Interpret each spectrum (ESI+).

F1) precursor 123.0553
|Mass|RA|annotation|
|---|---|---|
|80.0496|447|C5H6N+ (loss of HNCO)|
|95.0604|62|C5H7N2+ (loss of CO)|
|96.0446|89|C5H6NO+ (loss of HCN)|
|123.0555|999|precursor|
Interpretation: [M+H]+ of C6H6N2O, probably Nicotinamide, NC(=O)c1cccnc1. Class: Pyridines and derivatives. Estimated probability 0.89. Eluted at 29.2 min. Collision energy 53.
Ranked candidates for C6H6N2O [M+H]+: Nicotinamide, NC(=O)c1cccnc1, p=0.89; Isonicotinamide, NC(=O)c1ccncc1, p=0.04; something else, p=0.07

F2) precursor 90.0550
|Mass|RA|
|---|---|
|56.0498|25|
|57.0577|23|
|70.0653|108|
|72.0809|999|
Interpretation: The ion is C3H8NO2+. Some main peaks are unassigned, so the spectrum may be mixed. The spectrum may be mixed. Eluted at 29.2 min. Collision energy 53.

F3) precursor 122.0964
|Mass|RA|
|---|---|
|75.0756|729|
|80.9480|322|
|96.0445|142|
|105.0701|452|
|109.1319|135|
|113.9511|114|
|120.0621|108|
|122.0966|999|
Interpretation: The ion is C8H12N+. The spectrum may be mixed. Eluted at 29.3 min. Collision energy 53.

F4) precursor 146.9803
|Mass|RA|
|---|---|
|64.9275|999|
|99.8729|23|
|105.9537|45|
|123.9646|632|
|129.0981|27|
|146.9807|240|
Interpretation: Reads as inorganic or metal-containing ion. Estimated probability 0.80. Eluted at 29.3 min. Collision energy 53.

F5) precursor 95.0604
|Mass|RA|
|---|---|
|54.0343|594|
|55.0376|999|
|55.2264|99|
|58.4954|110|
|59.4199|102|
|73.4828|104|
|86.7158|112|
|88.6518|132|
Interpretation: The ion is C5H7N2+. May be an in-source fragment. Some main peaks are unassigned, so the spectrum may be mixed. Eluted at 29.3 min. Collision energy 53.

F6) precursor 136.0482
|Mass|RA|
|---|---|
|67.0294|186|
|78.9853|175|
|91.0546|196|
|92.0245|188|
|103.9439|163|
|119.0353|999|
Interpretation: Ion formula probably C4H7N3NaO+. This ion alone may not settle the call. The spectrum may be mixed. Eluted at 29.3 min. Collision energy 53.

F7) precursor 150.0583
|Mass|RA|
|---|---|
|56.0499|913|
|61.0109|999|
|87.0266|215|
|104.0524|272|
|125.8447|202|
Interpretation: Losses from the precursor: CH2O2 to 104.0524. Low-mass fragments fit 56.0499 C3H6N+. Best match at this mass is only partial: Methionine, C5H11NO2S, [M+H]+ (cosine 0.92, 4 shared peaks). Eluted at 29.3 min. Collision energy 53.

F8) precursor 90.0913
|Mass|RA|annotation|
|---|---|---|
|56.0499|25||
|57.0577|31||
|70.0653|104||
|72.0810|999|C4H10N+ (loss of H2O)|
|90.0915|547|precursor|
Interpretation: [M+H]+ of C4H11NO, probably Dimethylethanolamine, CN(C)CCO. Class: Organonitrogen compounds. Estimated probability 0.77. Eluted at 29.3 min. Collision energy 53.
Ranked candidates for C4H11NO [M+H]+: Dimethylethanolamine, CN(C)CCO, p=0.77; something else, p=0.23

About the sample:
Species: Mus musculus
Acquired on: Thermo Q Exactive Orbitrap
Study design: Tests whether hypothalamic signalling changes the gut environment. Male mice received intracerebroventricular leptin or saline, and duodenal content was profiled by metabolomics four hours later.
Run details: treatment: intracerebroventricular leptin; dose: 3 µg per mouse; material: duodenum intestinal content; time: 4 h after injection; treatment group: Leptin
Dataset: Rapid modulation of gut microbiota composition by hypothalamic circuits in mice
